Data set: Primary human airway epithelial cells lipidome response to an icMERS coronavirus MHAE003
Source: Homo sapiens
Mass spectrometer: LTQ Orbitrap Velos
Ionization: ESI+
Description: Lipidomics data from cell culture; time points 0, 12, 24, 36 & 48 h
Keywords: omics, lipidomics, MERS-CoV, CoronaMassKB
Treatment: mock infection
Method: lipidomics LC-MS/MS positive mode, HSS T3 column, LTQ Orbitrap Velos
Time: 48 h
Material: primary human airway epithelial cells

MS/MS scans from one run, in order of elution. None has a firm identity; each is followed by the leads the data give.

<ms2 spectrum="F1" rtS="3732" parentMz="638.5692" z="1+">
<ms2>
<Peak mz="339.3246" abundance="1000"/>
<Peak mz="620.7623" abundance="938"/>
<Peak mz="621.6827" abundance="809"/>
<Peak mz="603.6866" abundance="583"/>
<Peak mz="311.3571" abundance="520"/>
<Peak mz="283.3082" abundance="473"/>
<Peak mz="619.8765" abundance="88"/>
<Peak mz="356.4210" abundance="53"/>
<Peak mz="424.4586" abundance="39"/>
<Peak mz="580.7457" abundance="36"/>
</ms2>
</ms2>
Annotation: Composition C39H76NO5+; not identified further. A better scan would help confirm this. Some main peaks are unassigned, so the spectrum may be mixed.

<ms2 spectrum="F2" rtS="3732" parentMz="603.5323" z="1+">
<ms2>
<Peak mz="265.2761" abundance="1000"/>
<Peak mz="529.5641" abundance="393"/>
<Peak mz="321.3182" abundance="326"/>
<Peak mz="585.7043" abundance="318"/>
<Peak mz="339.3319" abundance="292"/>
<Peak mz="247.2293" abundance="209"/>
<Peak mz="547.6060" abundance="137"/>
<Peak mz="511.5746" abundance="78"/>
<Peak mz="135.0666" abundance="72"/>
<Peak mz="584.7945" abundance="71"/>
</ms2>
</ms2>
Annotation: Composition C39H71O4+; not identified further. A better scan would help confirm this. Some main peaks are unassigned, so the spectrum may be mixed.

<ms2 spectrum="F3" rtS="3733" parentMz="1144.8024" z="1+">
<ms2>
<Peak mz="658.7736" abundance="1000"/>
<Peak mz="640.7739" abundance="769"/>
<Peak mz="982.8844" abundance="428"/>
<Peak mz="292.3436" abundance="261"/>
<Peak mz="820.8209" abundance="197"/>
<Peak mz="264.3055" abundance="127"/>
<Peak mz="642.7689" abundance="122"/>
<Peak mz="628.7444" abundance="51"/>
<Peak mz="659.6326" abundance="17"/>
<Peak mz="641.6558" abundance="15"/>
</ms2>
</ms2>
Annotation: Tentative composition C62H114NO17+. A better scan would help confirm this.

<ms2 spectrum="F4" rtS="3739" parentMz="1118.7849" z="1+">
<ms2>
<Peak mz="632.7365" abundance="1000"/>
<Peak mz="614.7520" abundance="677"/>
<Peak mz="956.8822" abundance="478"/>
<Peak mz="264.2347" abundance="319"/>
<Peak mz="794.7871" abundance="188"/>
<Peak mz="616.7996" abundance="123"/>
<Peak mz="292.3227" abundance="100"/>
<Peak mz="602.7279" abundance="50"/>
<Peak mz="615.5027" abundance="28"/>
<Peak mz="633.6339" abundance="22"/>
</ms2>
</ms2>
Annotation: Composition C60H112NO17+; not identified further. A better scan would help confirm this.

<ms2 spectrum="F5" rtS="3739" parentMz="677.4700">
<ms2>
<Peak mz="565.3429" abundance="1000" ion="C35H50O4P+ (C8H16 lost)"/>
<Peak mz="621.4050" abundance="469" ion="C39H58O4P+ (C4H8 lost)"/>
<Peak mz="509.2799" abundance="103" ion="C31H42O4P+ (C12H24 lost)"/>
<Peak mz="439.2023" abundance="73" ion="C26H32O4P+"/>
<Peak mz="495.2647" abundance="22"/>
</ms2>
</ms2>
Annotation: Tentative composition C43H66O4P+.

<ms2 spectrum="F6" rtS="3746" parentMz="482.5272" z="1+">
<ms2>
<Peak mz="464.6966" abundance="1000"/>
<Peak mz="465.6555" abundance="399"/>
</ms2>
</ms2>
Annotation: Tentative composition C32H68NO+.

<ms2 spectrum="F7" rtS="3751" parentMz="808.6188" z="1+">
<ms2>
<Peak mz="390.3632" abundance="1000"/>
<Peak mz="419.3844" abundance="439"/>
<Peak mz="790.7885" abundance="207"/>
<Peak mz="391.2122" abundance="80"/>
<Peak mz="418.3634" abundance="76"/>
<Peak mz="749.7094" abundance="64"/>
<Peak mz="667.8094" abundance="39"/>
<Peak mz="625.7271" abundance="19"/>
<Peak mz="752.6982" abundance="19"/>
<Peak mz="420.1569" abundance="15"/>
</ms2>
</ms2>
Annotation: Tentative composition C47H87NO7P+. Likely class: Glycerophospholipids. A better scan would help confirm this.

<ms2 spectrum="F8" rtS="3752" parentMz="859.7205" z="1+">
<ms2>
<Peak mz="719.7446" abundance="1000"/>
<Peak mz="184.0584" abundance="919"/>
<Peak mz="842.8995" abundance="214"/>
<Peak mz="675.7239" abundance="193"/>
<Peak mz="185.0907" abundance="137" ion="C8H13N2O3+"/>
<Peak mz="802.8871" abundance="43"/>
<Peak mz="801.7957" abundance="38"/>
<Peak mz="800.6694" abundance="34"/>
<Peak mz="720.7021" abundance="31"/>
<Peak mz="842.1088" abundance="30"/>
</ms2>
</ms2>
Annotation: Probably SM 44:1;O3, C49H99N2O7P, as [M+H]+. A better scan would help confirm this.

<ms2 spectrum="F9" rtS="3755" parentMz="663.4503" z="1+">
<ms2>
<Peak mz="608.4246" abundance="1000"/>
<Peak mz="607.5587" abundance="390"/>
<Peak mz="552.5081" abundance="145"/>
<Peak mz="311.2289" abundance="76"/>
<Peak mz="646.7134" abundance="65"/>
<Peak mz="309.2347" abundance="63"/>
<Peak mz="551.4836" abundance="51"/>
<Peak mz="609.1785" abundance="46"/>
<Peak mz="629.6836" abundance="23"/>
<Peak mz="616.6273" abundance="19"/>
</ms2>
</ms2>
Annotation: Tentative composition C42H64O4P+. A better scan would help confirm this.

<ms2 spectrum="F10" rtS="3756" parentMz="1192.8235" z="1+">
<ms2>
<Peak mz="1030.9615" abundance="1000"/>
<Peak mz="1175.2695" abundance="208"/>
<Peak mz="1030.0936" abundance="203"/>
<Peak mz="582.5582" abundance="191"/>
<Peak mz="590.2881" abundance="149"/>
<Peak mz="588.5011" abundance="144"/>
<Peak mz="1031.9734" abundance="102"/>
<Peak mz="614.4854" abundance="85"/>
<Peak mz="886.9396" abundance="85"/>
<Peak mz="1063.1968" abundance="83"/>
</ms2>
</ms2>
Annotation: Tentative composition C60H110N11O13+.

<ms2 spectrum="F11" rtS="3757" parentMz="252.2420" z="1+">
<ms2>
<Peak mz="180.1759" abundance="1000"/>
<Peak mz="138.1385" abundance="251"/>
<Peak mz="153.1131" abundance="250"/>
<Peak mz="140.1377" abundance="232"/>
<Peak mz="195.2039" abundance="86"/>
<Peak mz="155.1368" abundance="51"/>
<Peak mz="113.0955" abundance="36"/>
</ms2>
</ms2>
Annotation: Tentative composition C15H30N3+. A better scan would help confirm this.

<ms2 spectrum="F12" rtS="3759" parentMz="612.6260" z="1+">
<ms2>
<Peak mz="612.6266" abundance="1000" ion="precursor"/>
<Peak mz="412.4135" abundance="730" ion="C26H54NO2+"/>
<Peak mz="384.3825" abundance="515" ion="C24H50NO2+"/>
<Peak mz="440.4448" abundance="402" ion="C28H58NO2+ (C11H24O lost)"/>
<Peak mz="356.3512" abundance="304" ion="C22H46NO2+"/>
<Peak mz="366.4081" abundance="237" ion="C25H52N+"/>
<Peak mz="338.3766" abundance="175" ion="C23H48N+"/>
<Peak mz="394.4386" abundance="122" ion="C27H56N+"/>
<Peak mz="594.6154" abundance="117" ion="C39H80NO2+ (H2O lost)"/>
<Peak mz="310.3457" abundance="108" ion="C21H44N+"/>
</ms2>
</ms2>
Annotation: Tentative composition C39H82NO3+.

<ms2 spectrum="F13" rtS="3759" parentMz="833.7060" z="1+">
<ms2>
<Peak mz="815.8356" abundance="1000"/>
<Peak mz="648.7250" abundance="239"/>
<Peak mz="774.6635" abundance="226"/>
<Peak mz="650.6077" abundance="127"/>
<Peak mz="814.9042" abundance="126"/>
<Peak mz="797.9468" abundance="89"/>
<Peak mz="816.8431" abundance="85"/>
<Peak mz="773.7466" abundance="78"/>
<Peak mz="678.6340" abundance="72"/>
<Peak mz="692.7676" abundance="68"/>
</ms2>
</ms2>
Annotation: Tentative composition C47H98N2O7P+. A better scan would help confirm this.

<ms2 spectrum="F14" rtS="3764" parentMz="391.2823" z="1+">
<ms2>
<Peak mz="149.0230" abundance="1000" ion="C8H5O3+"/>
<Peak mz="292.2994" abundance="603"/>
<Peak mz="95.0854" abundance="548" ion="C7H11+"/>
<Peak mz="93.0698" abundance="311" ion="C7H9+"/>
<Peak mz="109.1010" abundance="291" ion="C8H13+"/>
<Peak mz="121.1010" abundance="259" ion="C9H13+"/>
<Peak mz="107.0854" abundance="246" ion="C8H11+"/>
<Peak mz="293.3023" abundance="240"/>
<Peak mz="135.1166" abundance="206" ion="C10H15+"/>
<Peak mz="123.1165" abundance="138" ion="C9H15+"/>
</ms2>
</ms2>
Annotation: Likely formula C24H38O4 ([M+H]+, ion C24H39O4+).

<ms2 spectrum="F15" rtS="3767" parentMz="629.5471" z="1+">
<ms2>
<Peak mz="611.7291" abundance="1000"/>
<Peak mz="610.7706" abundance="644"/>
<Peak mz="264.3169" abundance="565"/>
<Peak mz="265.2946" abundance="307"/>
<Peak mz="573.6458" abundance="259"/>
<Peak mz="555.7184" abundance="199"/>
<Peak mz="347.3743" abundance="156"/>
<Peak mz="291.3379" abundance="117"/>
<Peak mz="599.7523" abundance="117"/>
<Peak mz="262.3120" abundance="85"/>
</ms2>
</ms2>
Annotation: Tentative composition C41H73O4+. Some main peaks are unassigned, so the spectrum may be mixed.
